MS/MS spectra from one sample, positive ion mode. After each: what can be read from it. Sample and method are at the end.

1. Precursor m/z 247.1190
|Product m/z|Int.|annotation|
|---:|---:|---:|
|56.9655|64||
|70.0657|113|C4H8N+|
|84.0813|206|C5H10N+|
|86.0970|474||
|88.0399|246|C3H6NO2+|
|116.0708|98|C5H10NO2+|
|132.1018|225||
|160.0874|91|C9H10N3+ (C3H5NO2 lost)|
|161.0711|79|C9H9N2O+ (C3H6N2O lost)|
|174.1025|224|C10H12N3+ (C2H3NO2 lost)|
|201.1240|129||
|202.0968|216||
|219.1236|69||
|247.1190|1000|precursor|
Call: Tentative composition C12H15N4O2+. (p = 0.59). Energy setting: 27.5.

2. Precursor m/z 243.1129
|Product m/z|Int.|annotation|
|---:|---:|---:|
|101.9685|9||
|144.0713|8||
|215.0813|137|C12H11N2O2+ (C2H4 lost)|
|228.0897|10||
|243.1125|1000|precursor|
Call: Likely formula C14H14N2O2 ([M+H]+, ion C14H15N2O2+). (p = 0.88). Energy setting: 27.5.

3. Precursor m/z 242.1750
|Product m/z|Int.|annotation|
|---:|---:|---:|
|70.0659|108|C4H8N+|
|71.0497|347|C4H7O+|
|71.0862|192|C5H11+|
|86.0605|97|C4H8NO+|
|91.0549|120|C7H7+|
|96.0812|307|C6H10N+|
|98.0967|250|C6H12N+|
|108.0814|120|C7H10N+|
|122.0606|124|C7H8NO+|
|140.0711|138|C7H10NO2+|
|178.1599|109|C12H20N+ (CH2O2 + H2O lost)|
|196.1697|124|C12H22NO+ (CH2O2 lost)|
|206.1549|116|C13H20NO+ (2 H2O lost)|
|224.1641|1000||
Call: Likely formula C13H23NO3 ([M+H]+, ion C13H24NO3+). (p = 0.94). Energy setting: 27.5.

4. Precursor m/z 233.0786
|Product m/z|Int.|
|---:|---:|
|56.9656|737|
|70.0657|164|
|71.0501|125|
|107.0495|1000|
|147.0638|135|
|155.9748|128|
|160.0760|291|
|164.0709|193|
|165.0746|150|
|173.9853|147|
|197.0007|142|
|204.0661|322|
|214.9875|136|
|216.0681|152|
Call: Small ions: 107.0495 C7H7O+, 70.0657 C4H8N+. Energy setting: 27.5.

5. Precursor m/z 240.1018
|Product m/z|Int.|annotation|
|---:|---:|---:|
|91.0549|115|C7H7+ benzyl/tropylium|
|98.9757|23||
|107.0494|483|C7H7O+ hydroxybenzyl|
|117.0574|41||
|118.0654|674|C8H8N+|
|119.0497|26||
|134.0600|43|C8H8NO+ (*C(C#N)c1ccc(O)cc1)|
|146.0600|1000|C9H8NO+ (C6H6O lost)|
|212.1073|27||
|222.0908|34||
|240.1021|264|precursor|
Call: [M+H]+ of C15H13NO2, probably Diarylpropionitrile, N#CC(Cc1ccc(O)cc1)c1ccc(O)cc1. Likely class: Stilbenes. (p = 0.83). Energy setting: 27.5.
Ranked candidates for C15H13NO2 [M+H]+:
Diarylpropionitrile, N#CC(Cc1ccc(O)cc1)c1ccc(O)cc1, p=0.83
3-(phenoxymethyl)-1H-indol-5-ol, Oc1ccc2[nH]cc(COc3ccccc3)c2c1, p=0.05
not listed, p=0.12

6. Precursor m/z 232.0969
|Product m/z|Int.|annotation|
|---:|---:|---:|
|56.9656|234||
|72.0814|179||
|81.0342|409|C5H5O+|
|118.0652|594|C8H8N+|
|141.0702|321|C11H9+ (C2H5NO3 lost)|
|146.0600|997|C9H8NO+ (C4H6O2 lost)|
|164.0706|1000|C9H10NO2+ (C4H4O lost)|
|169.0648|462|C12H9O+ (CH5NO2 lost)|
|187.0759|147|C12H11O2+ (CH3NO lost)|
|188.0706|135|C11H10NO2+ (C2H4O lost)|
|196.0964|233||
|197.0595|587|C13H9O2+ (H2O + NH3 lost)|
|215.0700|548|C13H11O3+ (NH3 lost)|
|232.0961|362|precursor|
Call: [M+H]+ of C13H13NO3; a weak lead is 1-(furan-2-yl)-1,2,3,4-tetrahydroisoquinoline-6,7-diol, Oc1cc2c(cc1O)C(c1ccco1)NCC2 or something close to it. (p = 0.51). Energy setting: 27.5.
Ranked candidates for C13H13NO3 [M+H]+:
1-(furan-2-yl)-1,2,3,4-tetrahydroisoquinoline-6,7-diol, Oc1cc2c(cc1O)C(c1ccco1)NCC2, p=0.34
not listed, p=0.66

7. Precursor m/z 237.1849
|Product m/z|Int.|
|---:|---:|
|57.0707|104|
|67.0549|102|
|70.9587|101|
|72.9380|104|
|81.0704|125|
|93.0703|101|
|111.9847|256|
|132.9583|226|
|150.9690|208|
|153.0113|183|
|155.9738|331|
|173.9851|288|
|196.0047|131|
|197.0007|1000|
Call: Likely formula C15H24O2 ([M+H]+, ion C15H25O2+). Some main peaks are unassigned, so the spectrum may be mixed. Energy setting: 27.5.

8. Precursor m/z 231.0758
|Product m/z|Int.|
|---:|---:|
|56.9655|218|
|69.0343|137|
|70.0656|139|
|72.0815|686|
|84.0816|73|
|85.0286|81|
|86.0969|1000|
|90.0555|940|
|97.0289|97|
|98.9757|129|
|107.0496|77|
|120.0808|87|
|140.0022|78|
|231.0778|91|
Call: Small ions: 120.0808 C8H10N+, 107.0496 C7H7O+, 97.0289 C5H5O2+, 90.0555 C3H8NO2+, 85.0286 C4H5O2+, 72.0815 C4H10N+, 70.0656 C4H8N+. Energy setting: 27.5.

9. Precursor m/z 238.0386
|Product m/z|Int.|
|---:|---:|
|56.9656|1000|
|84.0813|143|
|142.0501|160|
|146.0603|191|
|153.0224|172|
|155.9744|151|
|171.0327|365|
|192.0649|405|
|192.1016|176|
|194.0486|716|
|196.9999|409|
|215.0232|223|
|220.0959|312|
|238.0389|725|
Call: Mass differences fit CO2 to 194.0486. Small ions: 142.0501 C6H8NO3+, 84.0813 C5H10N+. Energy setting: 27.5.

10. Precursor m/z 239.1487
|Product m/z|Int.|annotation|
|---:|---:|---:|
|56.9655|89||
|57.0707|373|C4H9+|
|71.0498|73|C4H7O+|
|81.0337|69|C5H5O+|
|89.0602|1000|C4H9O2+|
|91.0546|81|C7H7+|
|109.0651|89|C7H9O+|
|123.0442|158|C7H7O2+|
|125.0604|70|C7H9O2+|
|130.0865|299||
|133.0860|423|C6H13O3+|
|198.0087|67||
|221.0807|103||
|239.1476|69|precursor|
Call: [M+H]+ of C10H22O6; best candidate, uncertain: pentaethylene glycol, OCCOCCOCCOCCOCCO. (p = 0.52). Energy setting: 27.5.
Ranked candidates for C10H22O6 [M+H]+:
pentaethylene glycol, OCCOCCOCCOCCOCCO, p=0.52
not listed, p=0.48

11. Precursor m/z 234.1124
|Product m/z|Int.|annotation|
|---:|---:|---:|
|70.0658|1000|C4H8N+|
|83.0497|29||
|111.0444|51|C6H7O2+|
|129.0546|20||
|155.0700|53|C8H11O3+ (C5H5N lost)|
|164.0703|20||
|173.0804|50||
|217.1073|96||
|234.1120|96|precursor|
Call: Likely formula C13H15NO3 ([M+H]+, ion C13H16NO3+). (p = 0.79). Energy setting: 27.5.

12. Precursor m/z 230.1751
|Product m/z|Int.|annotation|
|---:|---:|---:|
|55.0550|166|C4H7+|
|56.9655|95||
|67.0549|183|C5H7+|
|69.0706|320|C5H9+|
|81.0342|81|C5H5O+|
|81.0706|211|C6H9+|
|83.0861|249|C6H11+|
|91.0547|85|C7H7+|
|93.0706|221|C7H9+|
|95.0859|118|C7H11+|
|107.0860|168|C8H11+|
|149.1328|182|C11H17+ (CH7NO3 lost)|
|166.1595|224|C11H20N+ (CH2O2 + H2O lost)|
|212.1644|1000|C12H22NO2+ (H2O lost)|
Call: Likely formula C12H23NO3 ([M+H]+, ion C12H24NO3+). (p = 0.75). Energy setting: 27.5.

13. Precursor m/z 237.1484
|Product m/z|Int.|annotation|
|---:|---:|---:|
|55.0549|393|C4H7+|
|81.0705|258|C6H9+|
|83.0499|628|C5H7O+|
|83.0861|471|C6H11+|
|93.0705|238|C7H9+|
|107.0859|337|C8H11+|
|109.1020|280|C8H13+|
|111.0443|321|C6H7O2+|
|121.0654|341|C8H9O+|
|136.0879|248|C9H12O+•|
|179.1069|509|C11H15O2+ (C3H6O lost)|
|192.0652|1000||
|195.1384|335|C12H19O2+ (C2H2O lost)|
|237.1479|578|precursor|
Call: Composition C14H21O3+; not identified further. (p = 0.99). Energy setting: 27.5.

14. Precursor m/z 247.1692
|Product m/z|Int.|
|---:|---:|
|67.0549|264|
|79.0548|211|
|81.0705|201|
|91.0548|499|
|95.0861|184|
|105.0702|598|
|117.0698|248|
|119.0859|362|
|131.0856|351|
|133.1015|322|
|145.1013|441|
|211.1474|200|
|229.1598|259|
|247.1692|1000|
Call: Mass differences fit H2O to 229.1598. Small ions: 145.1013 C11H13+, 133.1015 C10H13+, 131.0856 C10H11+, 119.0859 C9H11+, 117.0698 C9H9+, 105.0702 C8H9+, 95.0861 C7H11+, 91.0548 C7H7+, 81.0705 C6H9+, 79.0548 C6H7+, 67.0549 C5H7+. Energy setting: 27.5.

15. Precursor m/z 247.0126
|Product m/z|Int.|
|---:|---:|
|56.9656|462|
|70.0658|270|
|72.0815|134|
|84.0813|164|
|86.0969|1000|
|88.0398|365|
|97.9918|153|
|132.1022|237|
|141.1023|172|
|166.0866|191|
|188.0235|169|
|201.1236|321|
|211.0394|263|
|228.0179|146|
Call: Small ions: 88.0398 C3H6NO2+. Energy setting: 27.5.

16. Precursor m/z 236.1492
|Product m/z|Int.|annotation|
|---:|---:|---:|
|56.0501|11||
|57.0343|92|C3H5O+|
|58.0659|312|C3H8N+|
|59.0738|116||
|60.0816|91|C3H10N+ protonated trimethylamine|
|73.0288|24|C3H5O2+|
|75.0447|63|C3H7O2+|
|85.0292|18|C4H5O2+|
|87.0446|45|C4H7O2+|
|98.0604|14|C5H8NO+|
|131.0705|24|C6H11O3+|
|144.1016|18|C7H14NO2+ (*CCC(C(=O)[O-])[N+](C)(C)C)|
|200.0918|13||
|236.1490|1000|precursor|
Call: [M+H]+ of C10H21NO5, probably C[N+](C)(C)C(CCOCC(O)CO)C(=O)[O-]. Likely class: Carboxylic acids and derivatives. (p = 0.75). Energy setting: 27.5.
Ranked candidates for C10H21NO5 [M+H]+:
C[N+](C)(C)C(CCOCC(O)CO)C(=O)[O-], p=0.75
not listed, p=0.25

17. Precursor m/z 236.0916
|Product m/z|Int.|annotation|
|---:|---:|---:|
|134.0595|38||
|135.0433|25||
|144.0803|23||
|162.0549|155|C9H8NO2+ (C3H6O2 lost)|
|172.0755|20||
|190.0857|142||
|218.0811|1000|C12H12NO3+ (H2O lost)|
|236.0916|986|precursor|
Call: Likely formula C12H13NO4 ([M+H]+, ion C12H14NO4+). (p = 0.79). Energy setting: 27.5.

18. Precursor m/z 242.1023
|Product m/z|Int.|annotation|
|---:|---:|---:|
|70.0661|32||
|91.0551|33||
|94.0659|57|C6H8N+|
|108.0814|82|C7H10N+|
|118.0658|50|C8H8N+|
|136.0756|203|C8H10NO+|
|148.0389|113|C8H6NO2+ (C3H10O3 lost)|
|164.0705|209|C9H10NO2+ (C2H6O3 lost)|
|174.0553|58|C10H8NO2+ (CH8O3 lost)|
|181.0282|35||
|192.0654|305|C10H10NO3+ (CH6O2 lost)|
|196.0968|208|C10H14NO3+ (CH2O2 lost)|
|224.0916|1000|C11H14NO4+ (H2O lost)|
|242.1005|243|precursor|
Call: Likely formula C11H15NO5 ([M+H]+, ion C11H16NO5+). (p = 0.89). Energy setting: 27.5.

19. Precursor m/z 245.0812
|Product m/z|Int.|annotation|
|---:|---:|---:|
|56.9655|45||
|91.0547|80|C7H7+|
|113.0349|241||
|115.0543|94|C9H7+|
|117.0701|103|C9H9+|
|145.0648|271|C10H9O+|
|153.0699|95|C12H9+ (C2H4O4 lost)|
|171.0803|99|C12H11O+ (C2H2O3 lost)|
|173.0596|260|C11H9O2+ (C3H4O2 lost)|
|181.0645|96|C13H9O+ (CH2O2 + H2O lost)|
|199.0750|162|C13H11O2+ (CH2O2 lost)|
|201.0545|1000|C12H9O3+ (C2H4O lost)|
|227.0703|171|C14H11O3+ (H2O lost)|
|245.0788|149|precursor|
Call: Likely formula C14H12O4 ([M+H]+, ion C14H13O4+). (p = 0.84). Energy setting: 27.5.
Ranked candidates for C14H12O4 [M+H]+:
CC1CC2=C(CO1)C(=O)c1ccc(O)cc1C2=O, p=0.27
CC1CC2=C(CO1)C(=O)c1c(O)cccc1C2=O (in silico), p=0.12
CC1OCC2=C(C(=O)c3ccccc3C2=O)C1O, p=0.04
not listed, p=0.57

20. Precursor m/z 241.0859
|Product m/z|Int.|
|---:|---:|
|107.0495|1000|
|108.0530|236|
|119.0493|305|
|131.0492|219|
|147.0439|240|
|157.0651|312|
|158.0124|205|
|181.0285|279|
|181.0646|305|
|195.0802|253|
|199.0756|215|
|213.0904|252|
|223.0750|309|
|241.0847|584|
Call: Mass differences fit H2O to 223.0750, CO to 213.0904, CH2O2 to 195.0802, C2H4O2 to 181.0646. Tentative formulas, best first: C15H13O3+ 0.91. Top candidate: [M+H]+ of C15H12O3. If C15H13O3+: peaks explained: 223.0750 C15H11O2+, 199.0756 C13H11O2+, 195.0802 C14H11O+, 181.0646 C13H9O+, 157.0651 C11H9O+, 147.0439 C9H7O2+, 131.0492 C9H7O+, 119.0493 C8H7O+, 107.0495 C7H7O+. Energy setting: 27.5.

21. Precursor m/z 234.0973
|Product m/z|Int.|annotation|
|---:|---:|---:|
|56.0503|386|C3H6N+|
|56.9655|399||
|85.0289|333|C4H5O2+|
|87.0321|385||
|90.0555|497|C3H8NO2+|
|97.0289|669|C5H5O2+|
|102.0554|607|C4H8NO2+|
|107.0494|355|C7H7O+|
|112.0398|411|C5H6NO2+|
|170.0128|430||
|188.0922|568|C8H14NO4+ (CH2O2 lost)|
|193.0285|876||
|216.0861|1000||
|234.0965|448|precursor|
Call: Composition C9H16NO6+; not identified further. (p = 0.99). Energy setting: 27.5.

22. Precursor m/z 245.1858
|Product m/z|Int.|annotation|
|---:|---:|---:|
|69.0706|124|C5H9+|
|86.0970|1000|C5H12N+|
|107.0493|34||
|110.0604|28||
|113.0349|41|C4H5N2O2+|
|245.1861|38|precursor|
Call: [M+H]+ of C12H24N2O3; a weak lead is H-Leu-Ile-OH, CCC(C)C(NC(=O)C(N)CC(C)C)C(=O)O or something close to it. Likely class: Carboxylic acids and derivatives. (p = 0.52). Energy setting: 27.5.
Ranked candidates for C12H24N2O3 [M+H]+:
Isoleucylisoleucine, CCC(C)C(N)C(=O)NC(C(=O)O)C(C)CC, p=0.06
Leucylleucine, CC(C)CC(N)C(=O)NC(CC(C)C)C(=O)O, p=0.05
H-Leu-Ile-OH, CCC(C)C(NC(=O)C(N)CC(C)C)C(=O)O, p=0.05
H-Ile-Leu-OH, CCC(C)C(N)C(=O)NC(CC(C)C)C(=O)O, p=0.04
not listed, p=0.80

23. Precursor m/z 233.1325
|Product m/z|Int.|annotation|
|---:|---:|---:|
|79.0546|35||
|91.0548|601|C7H7+|
|105.0702|110|C8H9+|
|107.0495|1000||
|117.0701|51|C9H9+|
|131.0854|34||
|178.0783|123|C14H10+•|
|179.0856|46|C14H11+ (C4H6 lost)|
|191.0855|122|C15H11+ (C3H6 lost)|
|203.0860|40|C16H11+ (C2H6 lost)|
|204.0937|76||
|205.1015|127|C16H13+ (C2H4 lost)|
|218.1097|153|C17H14+•|
|233.1327|329|precursor|
Call: Tentative composition C18H17+. (p = 0.75). Energy setting: 27.5.

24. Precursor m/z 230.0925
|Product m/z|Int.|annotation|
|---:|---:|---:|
|69.0452|25|C3H5N2+|
|70.0659|66|C4H8N+|
|72.0814|25||
|81.0339|28|C5H5O+|
|84.0449|24|C4H6NO+|
|84.0814|61||
|91.0548|120|C7H7+|
|113.9640|25||
|119.0492|42|C8H7O+|
|129.1018|25||
|137.0598|158|C8H9O2+ (C4H3N3 lost)|
|154.9906|53||
|162.0548|44|C9H8NO2+ (C3H4N2 lost)|
|230.0922|1000|precursor|
Call: Tentative composition C12H12N3O2+. (p = 0.82). Energy setting: 27.5.

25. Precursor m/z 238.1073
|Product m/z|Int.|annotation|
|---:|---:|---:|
|70.0658|39||
|84.0449|44|C4H6NO+|
|107.0494|40|C7H7O+|
|114.0553|40|C5H8NO2+|
|142.0499|51|C6H8NO3+ (C6H8O lost)|
|147.0804|53|C10H11O+ (C2H5NO3 lost)|
|160.0515|36||
|175.0759|96|C11H11O2+ (CH5NO2 lost)|
|191.0700|40|C11H11O3+ (CH5NO lost)|
|197.0005|50||
|202.0863|81|C12H12NO2+ (2 H2O lost)|
|203.0701|669|C12H11O3+ (H2O + NH3 lost)|
|220.0966|1000|C12H14NO3+ (H2O lost)|
|238.1071|83|precursor|
Call: Likely formula C12H15NO4 ([M+H]+, ion C12H16NO4+). (p = 0.84). Energy setting: 27.5.

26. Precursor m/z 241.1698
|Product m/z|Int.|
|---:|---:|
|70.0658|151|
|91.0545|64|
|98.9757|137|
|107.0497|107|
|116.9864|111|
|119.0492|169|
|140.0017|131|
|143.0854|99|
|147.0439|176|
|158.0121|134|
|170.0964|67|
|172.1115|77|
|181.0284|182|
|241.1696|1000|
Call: Tentative composition C16H21N2+. Energy setting: 27.5.

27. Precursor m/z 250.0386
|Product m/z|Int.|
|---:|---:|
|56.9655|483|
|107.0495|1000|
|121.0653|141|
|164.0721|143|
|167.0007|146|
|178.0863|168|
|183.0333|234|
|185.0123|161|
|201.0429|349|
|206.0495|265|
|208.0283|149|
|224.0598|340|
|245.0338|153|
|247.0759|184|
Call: Mass differences fit C2H2O to 208.0283, CO2 to 206.0495. Small ions: 121.0653 C8H9O+, 107.0495 C7H7O+. Energy setting: 27.5.

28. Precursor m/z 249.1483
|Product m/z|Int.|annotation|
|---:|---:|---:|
|56.9656|509||
|67.0550|279|C5H7+|
|69.0342|903|C4H5O+|
|81.0704|572|C6H9+|
|83.0496|443|C5H7O+|
|91.0547|644|C7H7+|
|93.0705|759|C7H9+|
|95.0496|386|C6H7O+|
|105.0701|276|C8H9+|
|107.0855|259|C8H11+|
|119.0856|627|C9H11+|
|121.0650|281|C8H9O+|
|147.0807|1000|C10H11O+|
|249.1494|694|precursor|
Call: Likely formula C15H20O3 ([M+H]+, ion C15H21O3+). (p = 0.79). Energy setting: 27.5.

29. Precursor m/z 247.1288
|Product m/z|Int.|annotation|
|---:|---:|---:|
|56.9655|191||
|69.0704|140|C5H9+|
|70.0657|248|C4H8N+|
|84.0816|440|C5H10N+|
|86.0970|1000|C5H12N+|
|88.0399|488|C3H6NO2+|
|91.0545|105|C7H7+|
|104.0535|99||
|132.1025|356|C6H14NO2+|
|141.1024|180|C7H13N2O+|
|164.0703|121|C9H10NO2+ (CH9NO3 lost)|
|200.0235|132||
|201.1232|236|C9H17N2O3+ (CH2O2 lost)|
|229.1182|113|C10H17N2O4+ (H2O lost)|
Call: Tentative composition C10H19N2O5+. This spectrum alone may not be enough to confirm it. (p = 0.75). Energy setting: 27.5.
Ranked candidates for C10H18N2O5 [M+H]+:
H-glu-val-oh, CC(C)C(NC(=O)C(N)CCC(=O)O)C(=O)O, p=0.31
gamma-glutamylvaline, CC(C)C(NC(=O)CCC(N)C(=O)O)C(=O)O, p=0.08
not listed, p=0.61

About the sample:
Study organism: Marchantia polymorpha
MS platform: Q Exactive
Dataset: Reference metabolome of Marchantia polymorpha, several tissues, redundant spectra removed
